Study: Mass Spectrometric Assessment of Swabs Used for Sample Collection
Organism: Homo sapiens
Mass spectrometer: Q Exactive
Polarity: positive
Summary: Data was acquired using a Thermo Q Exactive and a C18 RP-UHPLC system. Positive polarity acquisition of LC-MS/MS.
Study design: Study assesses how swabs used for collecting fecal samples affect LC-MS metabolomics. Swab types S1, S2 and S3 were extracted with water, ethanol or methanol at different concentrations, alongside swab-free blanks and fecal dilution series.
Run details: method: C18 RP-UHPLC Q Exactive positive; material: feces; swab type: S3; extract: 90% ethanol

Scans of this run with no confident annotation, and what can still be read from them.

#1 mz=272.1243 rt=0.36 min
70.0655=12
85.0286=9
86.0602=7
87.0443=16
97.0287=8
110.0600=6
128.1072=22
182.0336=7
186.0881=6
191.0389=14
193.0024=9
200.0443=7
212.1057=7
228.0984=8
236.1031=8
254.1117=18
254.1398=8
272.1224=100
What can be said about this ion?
Neutral losses: 2 H2O to 236.1031. By mass alone: 128.1072 C7H14NO+, 97.0287 C5H5O2+, 87.0443 C4H7O2+, 86.0602 C4H8NO+, 85.0286 C4H5O2+, 70.0655 C4H8N+. Formula: undetermined. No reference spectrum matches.

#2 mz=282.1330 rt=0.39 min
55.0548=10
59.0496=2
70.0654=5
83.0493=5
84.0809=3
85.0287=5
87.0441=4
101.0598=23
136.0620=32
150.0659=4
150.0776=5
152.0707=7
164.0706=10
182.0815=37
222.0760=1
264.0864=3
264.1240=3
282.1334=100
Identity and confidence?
Best ion formula, uncertain: C14H20NO5+. This ion alone may not settle the call. (p = 0.71).
Peak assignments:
  282.1334: C14H20NO5+ precursor
  264.1240: C14H18NO4+ (H2O lost)
  182.0815: C9H12NO3+
  164.0706: C9H10NO2+
  152.0707: C8H10NO2+
  101.0598: C5H9O2+
  87.0441: C4H7O2+
  85.0287: C4H5O2+
  84.0809: C5H10N+
  83.0493: C5H7O+
  70.0654: C4H8N+
  59.0496: C3H7O+
  55.0548: C4H7+

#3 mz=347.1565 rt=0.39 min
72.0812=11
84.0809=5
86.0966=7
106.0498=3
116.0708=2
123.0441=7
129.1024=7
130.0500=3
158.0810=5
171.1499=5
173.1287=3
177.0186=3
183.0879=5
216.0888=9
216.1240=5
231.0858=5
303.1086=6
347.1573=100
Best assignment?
By mass alone: 173.1287 C8H17N2O2+, 171.1499 C9H19N2O+, 130.0500 C5H8NO3+, 129.1024 C6H13N2O+, 123.0441 C7H7O2+, 116.0708 C5H10NO2+, 106.0498 C3H8NO3+, 86.0966 C5H12N+, 84.0809 C5H10N+, 72.0812 C4H10N+. Formula: undetermined. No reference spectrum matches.
